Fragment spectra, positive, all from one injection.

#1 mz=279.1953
57.070=18.4 (C4H9+)
67.054=26.3 (C5H7+)
71.086=29.5 (C5H11+)
81.070=41.3 (C6H9+)
95.085=37.3 (C7H11+)
97.101=16.3 (C7H13+)
99.080=29.2 (C6H11O+)
109.065=17.9 (C7H9O+)
109.101=16.9 (C8H13+)
147.117=20.1 (C11H15+)
149.023=100.0
193.159=24.4 (C13H21O+ (C4H6O2 lost))
233.190=28.2 (C16H25O+ (CH2O2 lost))
279.196=18.1 (C17H27O3+ (precursor))
Call: Composition C17H27O3+; not identified further. This scan alone may not settle the call. (p = 0.97). RT = 418 s

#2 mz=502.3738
57.070=17.2 (C4H9+)
71.086=42.9 (C5H11+)
85.101=27.1 (C6H13+)
89.060=100.0
121.065=48.7 (C8H9O+)
133.086=65.4
147.080=10.2 (C10H11O+)
165.091=35.0 (C10H13O2+)
177.112=18.2
209.117=12.9 (C12H17O3+)
247.205=22.0 (C17H27O+)
291.231=29.4
359.206=46.9 (C18H31O7+)
485.347=31.6 (C27H49O7+ (NH3 lost))
Call: Tentatively CCCCCCCCCc1ccc(OCCOCCOCCOCCOCCOCCO)cc1 or a related isomer (C27H48O7, [M+NH4]+). Class: Benzene and substituted derivatives. (p = 0.51). RT = 426 s.
Possible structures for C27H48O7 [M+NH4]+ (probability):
CCCCCCC(C)(C)c1ccc(OCCOCCOCCOCCOCCOCCO)cc1 (21%)
CCCCCCCCCc1ccc(OCCOCCOCCOCCOCCOCCO)cc1 (14%)
not listed (65%)

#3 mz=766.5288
57.070=15.5 (C4H9+)
71.086=38.6 (C5H11+)
85.101=23.3 (C6H13+)
87.044=27.7 (C4H7O2+)
89.060=100.0 (C4H9O2+)
121.065=10.6 (C8H9O+)
130.086=5.5
131.070=8.8 (C6H11O3+)
133.086=62.2 (C6H13O3+)
147.080=7.0 (C10H11O+)
165.091=5.9 (C10H13O2+)
177.112=18.0 (C8H17O4+)
247.205=20.9 (C17H27O+)
291.232=23.5 (C19H31O2+)
Call: Tentatively CCCCCCCCCc1ccc(OCCOCCOCCOCCOCCOCCOCCOCCOCCOCCOCCOCCO)cc1 or a related isomer (C39H72O13, [M+NH4]+). (p = 0.52). RT = 418 s.
Possible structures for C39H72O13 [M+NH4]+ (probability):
CCCCCCCCCc1ccc(OCCOCCOCCOCCOCCOCCOCCOCCOCCOCCOCCOCCO)cc1 (33%)
CCCCCCC(C)(C)c1ccc(OCCOCCOCCOCCOCCOCCOCCOCCOCCOCCOCCOCCO)cc1 (4%)
not listed (63%)

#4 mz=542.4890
69.070=2.3
72.081=3.3
98.060=2.8
134.045=3.1
182.154=5.1 (C11H20NO+)
200.164=91.5 (C11H22NO2+)
201.168=5.0
326.305=8.2 (C20H40NO2+)
542.489=100.0 (C31H64N3O4+ (precursor))
Call: Best ion formula, uncertain: C31H64N3O4+. (p = 0.58). RT = 421 s

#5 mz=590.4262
57.070=15.9 (C4H9+)
71.086=38.1 (C5H11+)
85.101=25.1 (C6H13+)
87.044=14.6 (C4H7O2+)
89.060=100.0
121.065=21.3 (C8H9O+)
133.086=71.1
147.080=9.4 (C10H11O+)
165.091=16.2 (C10H13O2+)
177.112=24.5
247.205=24.1 (C17H27O+)
291.232=34.3 (C19H31O2+)
447.258=9.6 (C22H39O9+)
573.399=19.0 (C31H57O9+ (NH3 lost))
Call: Tentatively CCCCCCCCCc1ccc(OCCOCCOCCOCCOCCOCCOCCOCCO)cc1 or a related isomer (C31H56O9, [M+NH4]+). Class: Phenol ethers. (p = 0.52). RT = 423 s.
Possible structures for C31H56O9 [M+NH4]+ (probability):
CCCCCCCCCc1ccc(OCCOCCOCCOCCOCCOCCOCCOCCO)cc1 (30%)
CCCCCCC(C)(C)c1ccc(OCCOCCOCCOCCOCCOCCOCCOCCO)cc1 (20%)
not listed (50%)

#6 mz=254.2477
57.070=26.6 (C4H9+)
69.070=41.9 (C5H9+)
81.070=22.4 (C6H9+)
83.085=54.7 (C6H11+)
95.085=22.3 (C7H11+)
97.101=41.1 (C7H13+)
100.076=17.8 (C5H10NO+)
114.091=17.7 (C6H12NO+)
121.101=18.7 (C9H13+)
135.117=22.9 (C10H15+)
149.132=18.1
219.211=38.6 (C16H27+ (H2O + NH3 lost))
237.221=29.3 (C16H29O+ (NH3 lost))
254.248=100.0 (C16H32NO+ (precursor))
Call: Ion C16H32NO+, likely [M+H]+ of C16H31NO; structure open. Class: Fatty Acyls. (p = 0.75). RT = 432 s

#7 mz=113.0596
67.054=2.5
68.050=2.7
69.034=63.7 (C4H5O+ (C2H4O lost))
69.070=2.9 (C5H9+ (CO2 lost))
70.029=4.1
70.065=1.6
71.049=1.8
72.081=1.6
79.054=3.8
95.049=1.5
96.008=2.6
96.081=5.8
97.065=1.5
113.060=100.0 (C6H9O2+ (precursor))
Call: Tentatively (Hydroxyethyl)methacrylate, C=C(C)C(=O)OCCO (C6H10O3, [M+H-H2O]+). (p = 0.67). RT = 430 s.
Possible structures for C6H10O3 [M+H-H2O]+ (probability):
(Hydroxyethyl)methacrylate, C=C(C)C(=O)OCCO (67%)
not listed (33%)

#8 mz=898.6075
71.086=30.5 (C5H11+)
85.101=17.7 (C6H13+)
87.044=33.6 (C4H7O2+)
89.060=100.0 (C4H9O2+)
121.065=9.9 (C8H9O+)
131.070=11.7 (C6H11O3+)
133.086=62.5 (C6H13O3+)
147.080=8.5 (C10H11O+)
149.096=7.0 (C10H13O+)
175.097=7.5 (C8H15O4+)
177.112=19.6 (C8H17O4+)
247.205=18.8 (C17H27O+)
291.232=22.7 (C19H31O2+)
898.611=7.3 (C45H88NO16+ (precursor))
Call: Tentatively CCCCCCCCCc1ccc(OCCOCCOCCOCCOCCOCCOCCOCCOCCOCCOCCOCCOCCOCCOCCO)cc1 or a related isomer (C45H84O16, [M+NH4]+). (p = 0.52). RT = 419 s.
Possible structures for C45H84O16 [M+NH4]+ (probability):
CCCCCCCCCc1ccc(OCCOCCOCCOCCOCCOCCOCCOCCOCCOCCOCCOCCOCCOCCOCCO)cc1 (39%)
CCC(C)CCC(CC)c1ccc(OCCOCCOCCOCCOCCOCCOCCOCCOCCOCCOCCOCCOCCOCCOCCO)cc1 (4%)
not listed (57%)

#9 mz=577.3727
57.070=5.8 (C4H9+)
101.060=11.2 (C5H9O2+)
101.096=7.5 (C6H13O+)
119.070=6.2 (C5H11O3+)
135.080=100.0 (C9H11O+)
173.096=40.5 (C12H13O+)
175.112=7.2 (C12H15O+)
175.133=5.2 (C9H19O3+)
191.107=9.5 (C12H15O2+)
235.132=5.4 (C14H19O3+)
253.143=11.8 (C14H21O4+)
309.206=68.0 (C18H29O4+)
310.209=7.9
405.224=7.1
Call: Ion C33H53O8+, likely [M+H]+ of C33H52O8; structure open. (p = 0.79). RT = 427 s.
Possible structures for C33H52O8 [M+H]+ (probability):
CCCCOCCOCC(O)COc1ccc(C(C)(C)c2ccc(OCC(O)COCCOCCCC)cc2)cc1 (in silico) (17%)
not listed (83%)

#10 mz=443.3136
57.070=28.3 (C4H9+)
69.070=100.0 (C5H9+)
81.070=46.7 (C6H9+)
83.085=38.1 (C6H11+)
95.085=27.1 (C7H11+)
107.086=24.0 (C8H11+)
109.101=20.4 (C8H13+)
111.117=21.3 (C8H15+)
123.117=38.2 (C9H15+)
195.102=75.8 (C11H15O3+)
231.138=19.3 (C15H19O2+)
249.148=20.5 (C15H21O3+)
307.227=42.9 (C19H31O3+)
425.306=48.3 (C28H41O3+ (H2O lost))
Call: Best ion formula, uncertain: C28H43O4+. This scan alone may not settle the call. (p = 0.67). RT = 431 s

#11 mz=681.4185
71.086=5.7 (C5H11+)
87.044=3.0 (C4H7O2+)
89.060=14.9
90.063=3.2
133.086=8.7
221.053=3.0 (C8H10N2NaO4+)
277.115=4.0 (C12H18N2NaO4+)
349.111=5.3 (C13H18N4NaO6+)
405.174=4.4 (C17H26N4NaO6+)
535.351=3.8
553.361=20.2 (C31H50N2NaO5+)
554.364=3.6
636.397=7.1 (C35H55N3NaO6+ (CH3NO lost))
681.418=100.0 (C36H58N4NaO7+ (precursor))
Call: Ion C36H58N4NaO7+, likely [M+Na]+ of C36H58N4O7; structure open. (p = 0.86). RT = 422 s.
Possible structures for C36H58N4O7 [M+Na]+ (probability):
Fusaristatin A, C=C1NC(=O)C(C)C(CCC(C)C(=O)C=CC(C)=CCCC(C)CCCCCC)OC(=O)C(CCC(N)=O)NC(=O)C(C)CNC1=O (50%)
not listed (50%)

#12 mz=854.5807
71.086=35.1 (C5H11+)
85.101=22.4 (C6H13+)
87.044=33.5 (C4H7O2+)
89.060=100.0 (C4H9O2+)
121.065=9.5 (C8H9O+)
130.086=5.9
131.070=12.5 (C6H11O3+)
133.086=65.2 (C6H13O3+)
147.080=7.7 (C10H11O+)
175.096=8.6 (C8H15O4+)
177.112=21.2 (C8H17O4+)
247.205=20.6 (C17H27O+)
291.232=24.2 (C19H31O2+)
854.582=7.0 (C43H84NO15+ (precursor))
Call: Tentatively CCCCCCCCCc1ccc(OCCOCCOCCOCCOCCOCCOCCOCCOCCOCCOCCOCCOCCOCCO)cc1 or a related isomer (C43H80O15, [M+NH4]+). Class: Phenol ethers. (p = 0.52). RT = 417 s.
Possible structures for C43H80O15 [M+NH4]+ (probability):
CCCCCCCCCc1ccc(OCCOCCOCCOCCOCCOCCOCCOCCOCCOCCOCCOCCOCCOCCO)cc1 (33%)
CCC(C)CCC(CC)c1ccc(OCCOCCOCCOCCOCCOCCOCCOCCOCCOCCOCCOCCOCCOCCO)cc1 (6%)
CCCCCCC(C)(C)c1ccc(OCCOCCOCCOCCOCCOCCOCCOCCOCCOCCOCCOCCOCCOCCO)cc1 (4%)
not listed (57%)

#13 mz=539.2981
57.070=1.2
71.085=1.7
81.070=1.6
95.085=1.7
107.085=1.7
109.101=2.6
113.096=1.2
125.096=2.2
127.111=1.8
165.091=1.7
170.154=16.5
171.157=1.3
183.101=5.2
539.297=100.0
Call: Low-mass fragments fit 170.154 C10H20NO+, 165.091 C10H13O2+, 127.111 C8H15O+, 125.096 C8H13O+, 113.096 C7H13O+, 109.101 C8H13+, 107.085 C8H11+, 95.085 C7H11+, 81.070 C6H9+, 71.085 C5H11+, 57.070 C4H9+. RT = 433 s

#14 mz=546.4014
57.070=17.5 (C4H9+)
71.086=42.4 (C5H11+)
85.101=27.0 (C6H13+)
87.044=10.7 (C4H7O2+)
89.060=100.0
121.065=28.4 (C8H9O+)
133.086=64.3
165.091=22.2 (C10H13O2+)
177.112=18.0
209.117=9.4 (C12H17O3+)
247.205=23.3 (C17H27O+)
291.232=28.6 (C19H31O2+)
403.232=16.3 (C20H35O8+)
529.373=18.0 (C29H53O8+ (NH3 lost))
Call: Tentatively CCCCCCCCCc1ccc(OCCOCCOCCOCCOCCOCCOCCO)cc1 or a related isomer (C29H52O8, [M+NH4]+). Class: Benzene and substituted derivatives. (p = 0.52). RT = 423 s.
Possible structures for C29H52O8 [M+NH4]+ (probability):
CCCCCCCCCc1ccc(OCCOCCOCCOCCOCCOCCOCCO)cc1 (22%)
CCCCCCC(C)(C)c1ccc(OCCOCCOCCOCCOCCOCCOCCO)cc1 (18%)
not listed (60%)

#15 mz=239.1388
109.065=2.1
125.023=4.4 (C6H5O3+)
125.060=3.4
137.060=5.1 (C8H9O2+)
139.039=3.6
139.075=2.5
142.050=4.5 (C6H8NO3+ (C6H11N lost))
153.091=10.7 (C9H13O2+ (C3H6N2O lost))
180.102=3.3
181.086=6.3 (C10H13O3+ (C2H6N2 lost))
197.081=14.8
198.086=3.7
198.112=100.0 (C10H16NO3+ (C2H3N lost))
199.115=5.8
Call: Best ion formula, uncertain: C12H19N2O3+. (p = 0.87). RT = 425 s

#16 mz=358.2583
55.018=11.9 (C3H3O+)
57.070=12.6 (C4H9+)
81.070=11.7 (C6H9+)
84.044=13.2 (C4H6NO+)
95.085=15.2 (C7H11+)
100.039=22.0 (C4H6NO2+)
102.055=56.1 (C4H8NO2+)
121.101=12.8 (C9H13+)
154.050=15.4 (C7H8NO3+)
158.117=42.1 (C8H16NO2+)
172.060=100.0 (C7H10NO4+)
218.138=20.3 (C10H20NO4+)
228.123=44.6 (C11H18NO4+)
284.185=15.7 (C15H26NO4+ (C4H10O lost))
Call: Ion C19H36NO5+, likely [M+H]+ of C19H35NO5; structure open. Class: Carboxylic acids and derivatives. (p = 0.88). RT = 417 s

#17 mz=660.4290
71.086=1.2
89.060=2.6
133.086=1.4
184.073=5.2 (C10H11NNaO+)
324.189=2.5 (C14H27N3NaO4+)
331.235=2.8 (C18H32N2NaO2+)
377.240=8.5
444.319=5.4
490.325=22.9
491.328=3.5
515.357=3.0 (C27H48N4NaO4+)
561.361=44.8 (C28H50N4NaO6+ (C5H9NO lost))
562.364=7.4
660.430=100.0 (C33H59N5NaO7+ (precursor))
Call: Tentatively Isariin, CCCCCCCCCC1CC(=O)NCC(=O)NC(C(C)C)C(=O)NC(CC(C)C)C(=O)NC(C)C(=O)NC(C(C)C)C(=O)O1 or a related isomer (C33H59N5O7, [M+Na]+). Class: Peptidomimetics. (p = 0.52). RT = 419 s.
Possible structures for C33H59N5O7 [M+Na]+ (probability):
Isariin, CCCCCCCCCC1CC(=O)NCC(=O)NC(C(C)C)C(=O)NC(CC(C)C)C(=O)NC(C)C(=O)NC(C(C)C)C(=O)O1 (16%)
CCCCCCCC(C)C1CC(=O)NCC(=O)NC(C(C)C)C(=O)NC(CC(C)C)C(=O)NC(C)C(=O)NC(C(C)C)C(=O)O1 (in silico) (5%)
CCCCCCCCCC1CC(=O)NCC(=O)NC(C(C)C)C(=O)NC(C(C)CC)C(=O)NC(C)C(=O)NC(C(C)C)C(=O)O1 (3%)
not listed (76%)

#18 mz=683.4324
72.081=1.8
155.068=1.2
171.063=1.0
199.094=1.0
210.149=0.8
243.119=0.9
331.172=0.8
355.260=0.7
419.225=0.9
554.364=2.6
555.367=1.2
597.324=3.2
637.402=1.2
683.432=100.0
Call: Low-mass fragments fit 72.081 C4H10N+. RT = 422 s

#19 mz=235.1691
57.070=13.6 (C4H9+)
147.117=11.7 (C11H15+ (C4H8O2 lost))
157.101=17.1 (C12H13+ (C3H10O2 lost))
159.117=18.8 (C12H15+ (C3H8O2 lost))
161.096=13.8 (C11H13O+ (C4H10O lost))
175.075=13.9
175.112=20.7 (C12H15O+ (C3H8O lost))
179.106=22.9 (C11H15O2+ (C4H8 lost))
185.096=14.0
189.091=14.1
189.127=16.1 (C13H17O+ (C2H6O lost))
203.106=14.4
217.086=37.8
235.169=100.0 (C15H23O2+ (precursor))
Call: Ion C15H23O2+, likely [M+H]+ of C15H22O2; structure open. (p = 0.90). RT = 430 s.
Possible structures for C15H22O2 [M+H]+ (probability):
3,5-Ditert-butyl-4-hydroxybenzaldehyde, CC(C)(C)c1cc(C=O)cc(C(C)(C)C)c1O (36%)
3,5-Di-tert-butylsalicylaldehyde, CC(C)(C)c1cc(C=O)c(O)c(C(C)(C)C)c1 (19%)
3,5-Di-tert-butylbenzoic acid, CC(C)(C)c1cc(C(=O)O)cc(C(C)(C)C)c1 (4%)
not listed (41%)

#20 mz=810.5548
57.070=14.6 (C4H9+)
71.086=38.0 (C5H11+)
85.101=21.9 (C6H13+)
87.044=29.8 (C4H7O2+)
89.060=100.0 (C4H9O2+)
121.065=9.1 (C8H9O+)
131.070=9.2 (C6H11O3+)
133.086=58.5 (C6H13O3+)
147.080=7.3 (C10H11O+)
175.097=6.6 (C8H15O4+)
177.112=16.3 (C8H17O4+)
242.076=5.8
247.206=19.5 (C17H27O+)
291.232=21.3 (C19H31O2+)
Call: Tentatively CCCCCCCCCc1ccc(OCCOCCOCCOCCOCCOCCOCCOCCOCCOCCOCCOCCOCCO)cc1 or a related isomer (C41H76O14, [M+NH4]+). (p = 0.52). RT = 417 s.
Possible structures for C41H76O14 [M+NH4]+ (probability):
CCCCCCCCCc1ccc(OCCOCCOCCOCCOCCOCCOCCOCCOCCOCCOCCOCCOCCO)cc1 (23%)
CCCCCCC(C)(C)c1ccc(OCCOCCOCCOCCOCCOCCOCCOCCOCCOCCOCCOCCOCCO)cc1 (5%)
CCC(C)CCC(CC)c1ccc(OCCOCCOCCOCCOCCOCCOCCOCCOCCOCCOCCOCCOCCO)cc1 (5%)
CCCCCC(C)(CC)c1ccc(OCCOCCOCCOCCOCCOCCOCCOCCOCCOCCOCCOCCOCCO)cc1 (3%)
not listed (64%)

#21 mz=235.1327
57.070=9.8 (C4H9+)
147.117=9.2 (C11H15+ (C3H4O3 lost))
157.101=12.9 (C12H13+ (C2H6O3 lost))
159.117=16.7 (C12H15+ (C2H4O3 lost))
161.096=11.0 (C11H13O+ (C3H6O2 lost))
175.075=11.8 (C11H11O2+ (C3H8O lost))
175.111=17.4 (C12H15O+ (C2H4O2 lost))
179.106=17.6 (C11H15O2+ (C3H4O lost))
185.096=11.5 (C13H13O+ (CH6O2 lost))
189.091=11.1 (C12H13O2+ (C2H6O lost))
189.127=13.3 (C13H17O+ (CH2O2 lost))
203.106=11.9 (C13H15O2+ (CH4O lost))
217.086=30.5
235.133=100.0 (C14H19O3+ (precursor))
Call: Ion C14H19O3+, likely [M+H]+ of C14H18O3; structure open. Class: Pyrans. (p = 0.89). RT = 435 s.
Possible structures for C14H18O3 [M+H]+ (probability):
Phomenin B, CC=C(C)C=C(C)c1cc(OC)c(C)c(=O)o1 (28%)
CC=C(C)C=C(C)c1oc(=O)cc(OC)c1C (14%)
CCC=C(C)C=Cc1cc(OC)c(C)c(=O)o1 (4%)
not listed (54%)

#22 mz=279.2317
67.054=69.9 (C5H7+)
69.070=29.3 (C5H9+)
71.086=38.3 (C5H11+)
81.070=99.0 (C6H9+)
93.070=30.5 (C7H9+)
95.085=100.0 (C7H11+)
97.101=33.9 (C7H13+)
99.080=35.5 (C6H11O+)
109.065=39.7 (C7H9O+)
109.101=50.1 (C8H13+)
149.023=89.5
193.159=45.8 (C13H21O+ (C5H10O lost))
233.190=51.7 (C16H25O+ (C2H6O lost))
279.232=72.8 (C18H31O2+ (precursor))
Call: A weak lead: FA 18:2;O, C18H32O3, [M+H-H2O]+. (p = 0.53). RT = 422 s

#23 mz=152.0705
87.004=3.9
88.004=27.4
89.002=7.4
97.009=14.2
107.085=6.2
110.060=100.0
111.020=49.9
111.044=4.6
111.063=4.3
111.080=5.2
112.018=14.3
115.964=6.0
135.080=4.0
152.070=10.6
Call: Ion C8H10NO2+, likely [M+H]+ of C8H9NO2; structure open. RT = 421 s

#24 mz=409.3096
57.070=17.6 (C4H9+)
69.070=83.0 (C5H9+)
81.070=24.0 (C6H9+)
83.085=30.9 (C6H11+)
95.085=19.7 (C7H11+)
107.085=15.9 (C8H11+)
145.101=16.5 (C11H13+)
147.117=16.0 (C11H15+)
267.174=19.5 (C19H23O+)
362.236=32.7
363.238=15.2
381.315=29.9 (C27H41O+ (CO lost))
391.300=37.0 (C28H39O+ (H2O lost))
409.311=100.0 (C28H41O2+ (precursor))
Call: Best ion formula, uncertain: C28H41O2+. (p = 0.81). RT = 431 s

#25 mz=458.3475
57.070=26.6 (C4H9+)
71.086=62.8 (C5H11+)
85.101=33.9 (C6H13+)
89.060=95.4
121.065=65.6 (C8H9O+)
123.044=14.4 (C7H7O2+)
123.117=16.9 (C9H15+)
133.086=62.4
165.091=51.4 (C10H13O2+)
209.117=18.6 (C12H17O3+)
247.206=18.5 (C17H27O+)
291.232=20.0
315.180=100.0 (C16H27O6+)
441.321=32.0 (C25H45O6+ (NH3 lost))
Call: Tentatively CCCCCCCCCc1ccc(OCCOCCOCCOCCOCCO)cc1 or a related isomer (C25H44O6, [M+NH4]+). Class: Benzene and substituted derivatives. (p = 0.51). RT = 424 s.
Possible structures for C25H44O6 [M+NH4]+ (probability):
CCCCCCC(C)(C)c1ccc(OCCOCCOCCOCCOCCO)cc1 (28%)
CCCCCCCCCc1ccc(OCCOCCOCCOCCOCCO)cc1 (14%)
not listed (58%)

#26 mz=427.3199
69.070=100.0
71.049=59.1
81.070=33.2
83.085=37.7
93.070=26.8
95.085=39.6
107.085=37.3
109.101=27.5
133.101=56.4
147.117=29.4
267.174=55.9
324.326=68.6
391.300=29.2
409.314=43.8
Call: Low-mass fragments fit 147.117 C11H15+, 133.101 C10H13+, 109.101 C8H13+, 107.085 C8H11+, 95.085 C7H11+, 93.070 C7H9+, 83.085 C6H11+, 81.070 C6H9+, 71.049 C4H7O+, 69.070 C5H9+. RT = 431 s

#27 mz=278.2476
67.054=56.3 (C5H7+)
81.070=100.0 (C6H9+)
93.070=28.1 (C7H9+)
95.085=99.3 (C7H11+)
107.085=26.8 (C8H11+)
109.101=59.1 (C8H13+)
121.101=33.2 (C9H13+)
123.117=41.1 (C9H15+)
135.117=27.1 (C10H15+)
149.023=74.6
149.132=24.2 (C11H17+)
243.210=38.7 (C18H27+ (H2O + NH3 lost))
261.221=66.9 (C18H29O+ (NH3 lost))
278.247=48.3 (C18H32NO+ (precursor))
Call: Best ion formula, uncertain: C18H32NO+. (p = 0.88). RT = 430 s

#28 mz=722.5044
57.070=15.6 (C4H9+)
71.086=38.9 (C5H11+)
85.101=23.7 (C6H13+)
87.044=24.6 (C4H7O2+)
89.060=100.0 (C4H9O2+)
102.091=7.5
121.065=12.2 (C8H9O+)
131.070=8.8 (C6H11O3+)
133.086=65.6 (C6H13O3+)
147.080=9.4 (C10H11O+)
165.091=7.6 (C10H13O2+)
177.112=20.2 (C8H17O4+)
247.205=21.6 (C17H27O+)
291.231=25.8 (C19H31O2+)
Call: Tentatively CCCCCCCCCc1ccc(OCCOCCOCCOCCOCCOCCOCCOCCOCCOCCOCCO)cc1 or a related isomer (C37H68O12, [M+NH4]+). Class: Phenol ethers. (p = 0.52). RT = 421 s.
Possible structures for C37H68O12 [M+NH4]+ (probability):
CCCCCCCCCc1ccc(OCCOCCOCCOCCOCCOCCOCCOCCOCCOCCOCCO)cc1 (37%)
CCCCCCC(C)(C)c1ccc(OCCOCCOCCOCCOCCOCCOCCOCCOCCOCCOCCO)cc1 (11%)
CCC(C)CCC(CC)c1ccc(OCCOCCOCCOCCOCCOCCOCCOCCOCCOCCOCCO)cc1 (6%)
not listed (46%)

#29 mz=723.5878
81.070=6.8 (C6H9+)
84.081=8.9 (C5H10N+)
89.060=6.6
102.091=100.0 (C5H12NO+)
123.117=15.6 (C9H15+)
128.107=6.4 (C7H14NO+)
133.086=4.2
184.073=9.6
184.170=8.9 (C11H22NO+)
283.263=21.0 (C18H35O2+)
302.196=9.3 (C15H28NO5+)
340.320=64.0 (C21H42NO2+)
341.324=9.1
723.587=39.4 (C42H79N2O7+ (precursor))
Call: Best ion formula, uncertain: C42H79N2O7+. This scan alone may not settle the call. (p = 0.74). RT = 434 s

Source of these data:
Organism or sample type: Alternaria
Instrument: Q Exactive
Method: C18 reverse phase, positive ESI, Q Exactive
Material: fungal culture extract
Extract: ethyl acetate
Time: 3 weeks
Project: Chemical and Genetic Fungal Diversity
Keywords: LCMS, ALTERNARIA
